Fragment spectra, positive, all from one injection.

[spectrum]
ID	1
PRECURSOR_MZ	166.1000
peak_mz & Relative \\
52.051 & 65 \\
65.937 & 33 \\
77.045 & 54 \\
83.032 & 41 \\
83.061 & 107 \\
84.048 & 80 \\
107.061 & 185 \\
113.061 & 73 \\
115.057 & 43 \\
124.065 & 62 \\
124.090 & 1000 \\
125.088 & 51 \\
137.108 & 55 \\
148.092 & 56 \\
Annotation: Neutral losses: C2H2O to 124.090. Retention 587 s.

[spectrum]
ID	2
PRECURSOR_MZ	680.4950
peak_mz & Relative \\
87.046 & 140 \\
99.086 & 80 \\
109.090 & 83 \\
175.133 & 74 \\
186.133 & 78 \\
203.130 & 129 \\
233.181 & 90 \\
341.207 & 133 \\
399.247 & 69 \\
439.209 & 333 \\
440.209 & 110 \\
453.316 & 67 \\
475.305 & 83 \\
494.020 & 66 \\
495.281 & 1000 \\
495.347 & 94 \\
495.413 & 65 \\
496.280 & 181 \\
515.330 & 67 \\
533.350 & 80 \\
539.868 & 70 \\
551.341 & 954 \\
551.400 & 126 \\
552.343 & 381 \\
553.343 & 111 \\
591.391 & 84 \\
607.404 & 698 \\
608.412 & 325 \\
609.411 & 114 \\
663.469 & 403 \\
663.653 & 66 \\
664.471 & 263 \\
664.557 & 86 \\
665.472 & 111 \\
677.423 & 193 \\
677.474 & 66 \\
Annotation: Neutral losses: NH3 to 663.469. Low-mass fragments fit 87.046 C4H7O2+. Ranked ion formulas (unconfirmed): C35H70NO11+, score 0.20. Retention 660 s.

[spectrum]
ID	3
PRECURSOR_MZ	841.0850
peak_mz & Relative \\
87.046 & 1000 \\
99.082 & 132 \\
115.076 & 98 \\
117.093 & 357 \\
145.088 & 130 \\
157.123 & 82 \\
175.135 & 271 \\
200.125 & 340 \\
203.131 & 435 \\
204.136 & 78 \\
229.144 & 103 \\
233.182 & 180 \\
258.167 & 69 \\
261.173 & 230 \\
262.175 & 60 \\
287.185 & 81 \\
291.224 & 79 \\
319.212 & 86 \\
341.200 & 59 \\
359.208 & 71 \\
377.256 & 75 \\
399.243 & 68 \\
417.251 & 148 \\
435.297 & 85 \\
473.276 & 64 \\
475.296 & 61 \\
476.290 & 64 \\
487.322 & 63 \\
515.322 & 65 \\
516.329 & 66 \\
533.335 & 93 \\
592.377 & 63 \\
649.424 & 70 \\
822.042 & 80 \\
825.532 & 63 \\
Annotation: Low-mass fragments fit 117.093 C6H13O2+, 99.082 C6H11O+, 87.046 C4H7O2+. Retention 603 s.

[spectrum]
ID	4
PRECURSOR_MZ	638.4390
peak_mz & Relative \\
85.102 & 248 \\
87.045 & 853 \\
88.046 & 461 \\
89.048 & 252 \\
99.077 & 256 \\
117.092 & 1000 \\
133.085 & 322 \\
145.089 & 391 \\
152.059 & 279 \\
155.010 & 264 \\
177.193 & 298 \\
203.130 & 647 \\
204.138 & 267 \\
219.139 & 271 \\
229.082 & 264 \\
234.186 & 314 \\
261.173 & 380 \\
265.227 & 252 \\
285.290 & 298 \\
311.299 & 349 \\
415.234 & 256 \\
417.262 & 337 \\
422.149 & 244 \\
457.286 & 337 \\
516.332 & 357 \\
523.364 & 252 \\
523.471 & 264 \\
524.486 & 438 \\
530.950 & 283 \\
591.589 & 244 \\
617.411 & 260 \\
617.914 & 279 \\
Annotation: Low-mass fragments fit 87.045 C4H7O2+, 85.102 C6H13+. Retention 543 s.

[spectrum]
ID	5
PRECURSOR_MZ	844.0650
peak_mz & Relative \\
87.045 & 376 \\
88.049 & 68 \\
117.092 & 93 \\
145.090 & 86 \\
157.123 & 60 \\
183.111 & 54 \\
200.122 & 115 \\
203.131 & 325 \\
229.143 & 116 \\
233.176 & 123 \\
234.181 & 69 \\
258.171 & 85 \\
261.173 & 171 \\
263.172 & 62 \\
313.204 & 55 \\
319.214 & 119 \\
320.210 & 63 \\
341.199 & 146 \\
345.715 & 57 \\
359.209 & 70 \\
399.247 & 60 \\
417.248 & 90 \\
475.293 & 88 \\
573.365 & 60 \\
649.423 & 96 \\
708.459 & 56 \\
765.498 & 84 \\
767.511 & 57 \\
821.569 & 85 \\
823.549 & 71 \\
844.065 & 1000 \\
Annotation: Low-mass fragments fit 117.092 C6H13O2+, 87.045 C4H7O2+. Retention 602 s.

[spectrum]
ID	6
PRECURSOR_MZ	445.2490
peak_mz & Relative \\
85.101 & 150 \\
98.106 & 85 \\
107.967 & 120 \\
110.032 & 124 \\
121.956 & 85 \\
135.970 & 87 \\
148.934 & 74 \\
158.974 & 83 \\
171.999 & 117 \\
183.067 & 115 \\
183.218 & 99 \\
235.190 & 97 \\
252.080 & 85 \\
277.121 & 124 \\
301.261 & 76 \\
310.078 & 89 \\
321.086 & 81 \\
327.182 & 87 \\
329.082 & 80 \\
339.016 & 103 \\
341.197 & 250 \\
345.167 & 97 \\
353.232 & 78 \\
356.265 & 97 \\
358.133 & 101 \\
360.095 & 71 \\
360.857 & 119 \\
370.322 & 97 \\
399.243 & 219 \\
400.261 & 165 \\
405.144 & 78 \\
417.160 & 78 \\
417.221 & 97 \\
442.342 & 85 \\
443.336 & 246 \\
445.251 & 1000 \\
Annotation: Ion formula probably C28H33N2O3+. Retention 640 s.

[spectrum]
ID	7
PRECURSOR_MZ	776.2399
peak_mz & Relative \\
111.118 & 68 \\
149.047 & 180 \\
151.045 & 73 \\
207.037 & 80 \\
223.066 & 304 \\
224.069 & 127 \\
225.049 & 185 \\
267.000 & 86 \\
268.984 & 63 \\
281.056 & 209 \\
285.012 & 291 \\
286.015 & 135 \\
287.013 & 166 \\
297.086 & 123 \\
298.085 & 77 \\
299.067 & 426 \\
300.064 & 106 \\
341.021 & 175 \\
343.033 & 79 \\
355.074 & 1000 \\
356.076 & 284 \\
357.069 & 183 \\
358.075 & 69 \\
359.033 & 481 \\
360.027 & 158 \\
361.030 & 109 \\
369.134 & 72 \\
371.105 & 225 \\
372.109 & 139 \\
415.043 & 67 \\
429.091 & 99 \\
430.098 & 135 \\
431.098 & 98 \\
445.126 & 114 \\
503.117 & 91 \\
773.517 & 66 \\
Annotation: Likely siloxane background ion. (p = 0.95). Retention 595 s.

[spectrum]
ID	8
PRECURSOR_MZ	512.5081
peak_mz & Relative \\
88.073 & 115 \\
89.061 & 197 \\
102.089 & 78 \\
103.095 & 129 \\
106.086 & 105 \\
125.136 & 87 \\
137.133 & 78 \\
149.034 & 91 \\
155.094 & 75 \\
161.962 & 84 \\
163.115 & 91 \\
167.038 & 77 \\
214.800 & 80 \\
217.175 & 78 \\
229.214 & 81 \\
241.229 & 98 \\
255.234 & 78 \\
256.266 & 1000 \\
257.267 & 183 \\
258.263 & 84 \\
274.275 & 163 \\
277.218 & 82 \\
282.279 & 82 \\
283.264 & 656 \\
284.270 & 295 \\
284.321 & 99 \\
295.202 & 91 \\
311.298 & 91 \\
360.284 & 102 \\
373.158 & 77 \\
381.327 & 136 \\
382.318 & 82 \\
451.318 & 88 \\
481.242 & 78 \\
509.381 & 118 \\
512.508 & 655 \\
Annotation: Low-mass fragments fit 137.133 C10H17+, 106.086 C4H12NO2+, 89.061 C4H9O2+. Ranked ion formulas (unconfirmed): C32H66NO3+, score 0.34. Retention 536 s.

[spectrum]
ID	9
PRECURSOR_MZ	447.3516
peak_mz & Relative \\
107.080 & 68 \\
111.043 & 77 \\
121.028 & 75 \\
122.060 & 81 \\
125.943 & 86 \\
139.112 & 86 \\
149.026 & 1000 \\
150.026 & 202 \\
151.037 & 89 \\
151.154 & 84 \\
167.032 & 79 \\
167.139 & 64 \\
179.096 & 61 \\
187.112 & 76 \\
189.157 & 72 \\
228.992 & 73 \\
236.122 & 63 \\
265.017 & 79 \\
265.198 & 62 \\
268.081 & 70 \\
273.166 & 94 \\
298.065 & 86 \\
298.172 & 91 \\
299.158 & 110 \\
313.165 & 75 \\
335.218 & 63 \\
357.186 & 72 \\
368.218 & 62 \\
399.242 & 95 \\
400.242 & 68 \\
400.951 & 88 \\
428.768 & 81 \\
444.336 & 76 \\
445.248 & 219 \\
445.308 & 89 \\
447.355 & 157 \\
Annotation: Ion formula probably C28H47O4+. This scan alone may not settle the call. Much of the strong signal is not assigned to this ion. Retention 599 s.

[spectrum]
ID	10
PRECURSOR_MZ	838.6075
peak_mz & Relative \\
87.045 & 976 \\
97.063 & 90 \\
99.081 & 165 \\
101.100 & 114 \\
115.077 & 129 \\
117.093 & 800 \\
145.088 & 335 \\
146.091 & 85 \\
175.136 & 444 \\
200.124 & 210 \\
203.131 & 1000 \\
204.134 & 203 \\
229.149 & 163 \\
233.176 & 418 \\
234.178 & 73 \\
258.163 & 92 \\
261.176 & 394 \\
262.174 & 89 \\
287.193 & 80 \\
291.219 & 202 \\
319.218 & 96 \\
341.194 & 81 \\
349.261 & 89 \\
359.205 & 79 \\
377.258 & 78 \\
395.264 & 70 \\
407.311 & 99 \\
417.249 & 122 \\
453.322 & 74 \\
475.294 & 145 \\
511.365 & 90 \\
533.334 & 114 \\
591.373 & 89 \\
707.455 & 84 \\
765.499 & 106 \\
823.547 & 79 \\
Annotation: Low-mass fragments fit 115.077 C6H11O2+, 87.045 C4H7O2+. Retention 602 s.

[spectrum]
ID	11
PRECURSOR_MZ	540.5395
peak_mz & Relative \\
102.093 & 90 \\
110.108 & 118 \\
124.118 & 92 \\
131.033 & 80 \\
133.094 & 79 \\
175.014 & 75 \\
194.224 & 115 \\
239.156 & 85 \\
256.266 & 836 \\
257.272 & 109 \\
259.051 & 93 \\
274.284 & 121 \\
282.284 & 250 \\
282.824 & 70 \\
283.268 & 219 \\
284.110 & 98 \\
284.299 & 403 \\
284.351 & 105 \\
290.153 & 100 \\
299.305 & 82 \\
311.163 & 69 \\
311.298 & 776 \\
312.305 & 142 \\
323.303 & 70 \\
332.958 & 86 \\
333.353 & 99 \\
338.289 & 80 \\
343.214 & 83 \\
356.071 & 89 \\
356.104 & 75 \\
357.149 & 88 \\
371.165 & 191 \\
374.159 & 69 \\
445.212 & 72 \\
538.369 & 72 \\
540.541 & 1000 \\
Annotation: Ion formula probably C34H70NO3+. This spectrum alone may not be enough to confirm it. Retention 586 s.

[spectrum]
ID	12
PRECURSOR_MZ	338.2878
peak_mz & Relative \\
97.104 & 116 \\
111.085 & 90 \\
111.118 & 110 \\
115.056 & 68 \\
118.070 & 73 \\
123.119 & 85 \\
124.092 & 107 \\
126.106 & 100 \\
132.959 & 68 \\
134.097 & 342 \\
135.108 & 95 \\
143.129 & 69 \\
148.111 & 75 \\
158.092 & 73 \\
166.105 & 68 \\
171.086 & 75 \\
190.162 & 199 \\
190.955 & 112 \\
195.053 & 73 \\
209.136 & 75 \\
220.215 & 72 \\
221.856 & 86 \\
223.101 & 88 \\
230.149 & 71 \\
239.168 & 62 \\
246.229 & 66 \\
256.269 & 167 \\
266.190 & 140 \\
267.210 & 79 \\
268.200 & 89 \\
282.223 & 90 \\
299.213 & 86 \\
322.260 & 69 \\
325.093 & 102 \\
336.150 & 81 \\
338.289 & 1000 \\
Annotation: Neutral losses: C4H8 to 282.223. Low-mass fragments fit 111.118 C8H15+. Retention 549 s.

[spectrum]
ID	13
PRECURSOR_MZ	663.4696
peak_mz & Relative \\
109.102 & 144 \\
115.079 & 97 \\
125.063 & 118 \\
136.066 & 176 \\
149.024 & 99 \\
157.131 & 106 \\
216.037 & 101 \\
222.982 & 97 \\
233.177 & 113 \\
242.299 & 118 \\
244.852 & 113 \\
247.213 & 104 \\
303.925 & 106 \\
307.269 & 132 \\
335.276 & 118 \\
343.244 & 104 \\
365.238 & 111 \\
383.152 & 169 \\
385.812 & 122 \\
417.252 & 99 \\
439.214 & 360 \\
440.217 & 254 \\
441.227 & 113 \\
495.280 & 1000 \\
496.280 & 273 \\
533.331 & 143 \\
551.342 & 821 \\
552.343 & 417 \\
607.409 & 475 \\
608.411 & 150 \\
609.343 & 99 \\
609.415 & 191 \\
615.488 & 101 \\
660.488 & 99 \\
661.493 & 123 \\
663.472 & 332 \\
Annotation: Neutral losses: C4H8 to 607.409. Low-mass fragments fit 109.102 C8H13+. Retention 660 s.

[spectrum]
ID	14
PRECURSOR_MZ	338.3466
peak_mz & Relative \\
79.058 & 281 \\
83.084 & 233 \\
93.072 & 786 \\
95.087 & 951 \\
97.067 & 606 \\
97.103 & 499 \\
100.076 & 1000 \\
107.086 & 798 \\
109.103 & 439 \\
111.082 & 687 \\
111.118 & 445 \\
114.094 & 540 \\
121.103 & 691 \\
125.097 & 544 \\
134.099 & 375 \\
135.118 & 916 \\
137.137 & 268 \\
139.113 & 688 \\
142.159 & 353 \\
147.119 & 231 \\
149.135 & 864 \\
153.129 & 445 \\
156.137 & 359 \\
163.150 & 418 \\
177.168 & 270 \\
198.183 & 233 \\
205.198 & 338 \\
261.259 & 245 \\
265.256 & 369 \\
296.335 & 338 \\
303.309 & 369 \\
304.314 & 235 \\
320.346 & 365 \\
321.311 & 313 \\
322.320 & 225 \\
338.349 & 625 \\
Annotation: Neutral losses: H2O + NH3 to 303.309, C2H2O to 296.335. Low-mass fragments fit 153.129 C10H17O+, 139.113 C9H15O+, 135.118 C10H15+, 121.103 C9H13+, 111.118 C8H15+, 109.103 C8H13+, 107.086 C8H11+, 97.103 C7H13+, 95.087 C7H11+, 83.084 C6H11+. Retention 552 s.

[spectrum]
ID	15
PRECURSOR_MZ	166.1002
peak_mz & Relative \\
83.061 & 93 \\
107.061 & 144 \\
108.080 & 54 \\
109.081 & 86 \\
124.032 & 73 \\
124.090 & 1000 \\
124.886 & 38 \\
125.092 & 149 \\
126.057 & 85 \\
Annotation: Ion C8H12N3O+, likely [M+H]+ of C8H11N3O; structure open. Much of the strong signal is not assigned to this ion. Retention 557 s.

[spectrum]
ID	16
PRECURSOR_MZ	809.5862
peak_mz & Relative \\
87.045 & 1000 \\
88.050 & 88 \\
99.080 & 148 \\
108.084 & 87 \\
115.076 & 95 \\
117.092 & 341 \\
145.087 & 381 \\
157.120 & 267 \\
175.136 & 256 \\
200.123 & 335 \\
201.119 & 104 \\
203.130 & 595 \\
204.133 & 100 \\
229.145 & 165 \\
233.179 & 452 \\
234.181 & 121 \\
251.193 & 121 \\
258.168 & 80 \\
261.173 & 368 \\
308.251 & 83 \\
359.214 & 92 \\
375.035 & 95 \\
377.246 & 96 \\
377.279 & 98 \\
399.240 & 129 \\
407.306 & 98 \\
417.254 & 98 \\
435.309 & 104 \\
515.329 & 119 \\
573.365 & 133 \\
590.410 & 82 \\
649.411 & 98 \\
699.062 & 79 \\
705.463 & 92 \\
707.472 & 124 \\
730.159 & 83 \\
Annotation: Low-mass fragments fit 117.092 C6H13O2+, 87.045 C4H7O2+. Retention 592 s.

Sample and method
Acquired on: maXis
This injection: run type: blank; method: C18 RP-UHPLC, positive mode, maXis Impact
Dataset: Breast Milk metabolomics - Solvent Screen - take 2
Accession: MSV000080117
